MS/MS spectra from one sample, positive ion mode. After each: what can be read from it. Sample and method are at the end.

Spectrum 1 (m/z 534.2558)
low (below 5%): 87.0446 / 173.0809 [C8H13O4+]
mid (5-20%): 241.1074 [C12H17O5+] / 259.1177 / 327.1426 / 345.1542 / 431.1920 [C20H31O10+] / 517.2283 / 534.2530 [precursor]
high (above 20% of base peak): 69.0344 [C4H5O+] / 155.0705 [C8H11O3+]
Result: Tentatively CC1CC(=O)OC(C)CC(=O)OC(C)CC(=O)OC(C)CC(=O)OC(C)CC(=O)OC(C)CC(=O)O1 (C24H36O12, [M+NH4]+). Confidence 0.53. Elutes at 121 s.
Ranked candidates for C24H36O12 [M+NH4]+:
CC1CC(=O)OC(C)CC(=O)OC(C)CC(=O)OC(C)CC(=O)OC(C)CC(=O)OC(C)CC(=O)O1 (0.53)
none of these (0.47)

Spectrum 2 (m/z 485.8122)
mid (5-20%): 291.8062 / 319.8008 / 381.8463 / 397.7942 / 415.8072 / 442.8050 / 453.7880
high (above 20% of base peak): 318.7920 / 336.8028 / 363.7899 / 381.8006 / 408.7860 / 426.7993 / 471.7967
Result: Reads as inorganic or metal-containing ion. Confidence 0.80. Elutes at 123 s.

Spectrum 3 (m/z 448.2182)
low (below 5%): 70.9416 / 87.0447 [C4H7O2+] / 197.0868 / 325.7289 / 327.1427 / 443.3828
mid (5-20%): 173.0810 [C8H13O4+] / 241.1072 / 259.1177 / 345.1547 / 431.1915 / 448.2170 [precursor]
high (above 20% of base peak): 69.0344 [C4H5O+] / 155.0704 [C8H11O3+]
Result: Tentatively CC1CC(=O)OC(C)CC(=O)OC(C)CC(=O)OC(C)CC(=O)OC(C)CC(=O)O1 (C20H30O10, [M+NH4]+). Class: Carboxylic acids and derivatives. Confidence 0.51. Elutes at 124 s.
Ranked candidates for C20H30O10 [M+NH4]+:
CC1CC(=O)OC(C)CC(=O)OC(C)CC(=O)OC(C)CC(=O)OC(C)CC(=O)O1 (0.51)
none of these (0.49)

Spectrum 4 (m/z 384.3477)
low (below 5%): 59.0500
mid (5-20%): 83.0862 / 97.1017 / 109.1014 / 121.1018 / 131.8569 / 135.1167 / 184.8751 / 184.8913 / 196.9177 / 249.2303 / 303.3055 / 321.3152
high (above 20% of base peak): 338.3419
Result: Composition C23H46NO3+; not identified further. Elutes at 124 s.

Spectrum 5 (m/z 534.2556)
low (below 5%): 87.0445 / 327.1438
mid (5-20%): 173.0811 [C8H13O4+] / 241.1071 / 259.1176 / 345.1546 / 431.1913 / 517.2283 / 534.2535 [precursor]
high (above 20% of base peak): 69.0343 [C4H5O+] / 155.0705 [C8H11O3+]
Result: Tentatively CC1CC(=O)OC(C)CC(=O)OC(C)CC(=O)OC(C)CC(=O)OC(C)CC(=O)OC(C)CC(=O)O1 (C24H36O12, [M+NH4]+). Confidence 0.53. Elutes at 129 s.
Ranked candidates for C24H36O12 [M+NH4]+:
CC1CC(=O)OC(C)CC(=O)OC(C)CC(=O)OC(C)CC(=O)OC(C)CC(=O)OC(C)CC(=O)O1 (0.53)
none of these (0.47)

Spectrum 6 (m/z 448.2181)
low (below 5%): 87.0445 [C4H7O2+] / 327.1437
mid (5-20%): 173.0812 [C8H13O4+] / 241.1072 [C12H17O5+] / 259.1176 / 345.1552 [C16H25O8+] / 448.2152 [precursor]
high (above 20% of base peak): 69.0343 [C4H5O+] / 155.0704 [C8H11O3+] / 431.1915
Result: Tentatively CC1CC(=O)OC(C)CC(=O)OC(C)CC(=O)OC(C)CC(=O)OC(C)CC(=O)O1 (C20H30O10, [M+NH4]+). Class: Carboxylic acids and derivatives. Confidence 0.52. Elutes at 131 s.
Ranked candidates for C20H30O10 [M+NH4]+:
CC1CC(=O)OC(C)CC(=O)OC(C)CC(=O)OC(C)CC(=O)OC(C)CC(=O)O1 (0.52)
none of these (0.48)

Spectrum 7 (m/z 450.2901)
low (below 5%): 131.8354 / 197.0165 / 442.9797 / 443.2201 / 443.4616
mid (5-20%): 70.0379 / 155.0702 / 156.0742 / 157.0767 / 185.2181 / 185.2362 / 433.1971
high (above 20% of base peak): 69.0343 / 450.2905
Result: Fragments with one fitting formula: 157.0767 C10H9N2+, 69.0343 C4H5O+. Elutes at 136 s.

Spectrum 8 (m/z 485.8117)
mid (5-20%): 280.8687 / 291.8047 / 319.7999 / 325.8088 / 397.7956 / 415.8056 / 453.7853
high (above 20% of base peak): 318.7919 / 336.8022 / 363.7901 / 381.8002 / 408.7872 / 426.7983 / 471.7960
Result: Reads as inorganic or metal-containing ion. Confidence 0.80. Elutes at 138 s.

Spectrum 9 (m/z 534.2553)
low (below 5%): 87.0448 / 327.1454 [C16H23O7+] / 431.1901
mid (5-20%): 173.0810 [C8H13O4+] / 241.1074 [C12H17O5+] / 259.1182 [C12H19O6+] / 345.1551 [C16H25O8+] / 517.2283 / 534.2548 [precursor]
high (above 20% of base peak): 69.0344 [C4H5O+] / 155.0705 [C8H11O3+]
Result: Tentatively CC1CC(=O)OC(C)CC(=O)OC(C)CC(=O)OC(C)CC(=O)OC(C)CC(=O)OC(C)CC(=O)O1 (C24H36O12, [M+NH4]+). Confidence 0.53. Elutes at 143 s.
Ranked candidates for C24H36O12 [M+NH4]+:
CC1CC(=O)OC(C)CC(=O)OC(C)CC(=O)OC(C)CC(=O)OC(C)CC(=O)OC(C)CC(=O)O1 (0.53)
none of these (0.47)

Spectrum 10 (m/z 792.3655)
low (below 5%): 131.8698 / 173.0810 [C8H13O4+] / 196.8186 / 249.1771 / 259.1177 / 443.2327 / 638.3090 / 792.3564
mid (5-20%): 241.1073 [C12H17O5+] / 327.1453 [C16H23O7+] / 345.1561 [C16H25O8+] / 431.1908
high (above 20% of base peak): 69.0343 [C4H5O+] / 155.0704 [C8H11O3+]
Result: C36H58NO18+; most likely C36H54O18 as [M+NH4]+. No structure assigned. Class: Carboxylic acids and derivatives. Confidence 0.83. Elutes at 144 s.
Ranked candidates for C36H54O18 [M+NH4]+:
CC1CC(=O)OC(C)CC(=O)OC(C)CC(=O)OC(C)CC(=O)OC(C)CC(=O)OC(C)CC(=O)OC(C)CC(=O)OC(C)CC(=O)OC(C)CC(=O)O1 (in silico) (0.14)
none of these (0.86)

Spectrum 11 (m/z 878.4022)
low (below 5%): 185.0106 / 259.1179 [C12H19O6+] / 413.1813 / 443.0268 / 499.2159 / 517.2271 / 637.5544
mid (5-20%): 241.1072 [C12H17O5+] / 327.1442 / 345.1552 [C16H25O8+] / 431.1899 / 878.4020 [precursor]
high (above 20% of base peak): 69.0343 [C4H5O+] / 155.0704 [C8H11O3+]
Result: C40H64NO20+; most likely C40H60O20 as [M+NH4]+. No structure assigned. Confidence 0.81. Elutes at 145 s.
Ranked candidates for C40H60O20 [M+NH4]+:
CC1CC(=O)OC(C)CC(=O)OC(C)CC(=O)OC(C)CC(=O)OC(C)CC(=O)OC(C)CC(=O)OC(C)CC(=O)OC(C)CC(=O)OC(C)CC(=O)OC(C)CC(=O)O1 (in silico) (0.20)
none of these (0.80)

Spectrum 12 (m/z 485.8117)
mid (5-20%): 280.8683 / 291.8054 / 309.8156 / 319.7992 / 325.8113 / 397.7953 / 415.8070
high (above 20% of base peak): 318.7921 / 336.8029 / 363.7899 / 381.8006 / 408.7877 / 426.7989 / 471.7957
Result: Reads as inorganic or metal-containing ion. Confidence 0.80. Elutes at 146 s.

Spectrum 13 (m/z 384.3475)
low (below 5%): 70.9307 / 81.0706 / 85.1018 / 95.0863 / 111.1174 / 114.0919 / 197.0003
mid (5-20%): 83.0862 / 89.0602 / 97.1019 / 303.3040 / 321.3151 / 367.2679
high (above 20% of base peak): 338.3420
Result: Composition C23H46NO3+; not identified further. Elutes at 147 s.

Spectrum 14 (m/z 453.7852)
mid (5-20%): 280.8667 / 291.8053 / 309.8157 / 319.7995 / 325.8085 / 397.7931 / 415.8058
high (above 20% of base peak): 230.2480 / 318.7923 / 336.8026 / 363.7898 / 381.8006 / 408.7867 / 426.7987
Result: Reads as inorganic or metal-containing ion. Confidence 0.80. Elutes at 153 s.

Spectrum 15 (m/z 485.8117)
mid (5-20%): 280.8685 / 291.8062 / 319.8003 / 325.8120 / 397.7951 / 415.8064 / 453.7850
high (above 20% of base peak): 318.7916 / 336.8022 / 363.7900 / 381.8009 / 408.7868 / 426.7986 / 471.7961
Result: Reads as inorganic or metal-containing ion. Confidence 0.80. Elutes at 153 s.

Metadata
Species: Halapricum desulfurican
Instrument: Q Exactive
Sample metadata: material: archaeal cells, intact polar lipids; strain: HSR12-1
Dataset: Lipidome of archaea From Hypersaline Lakes1
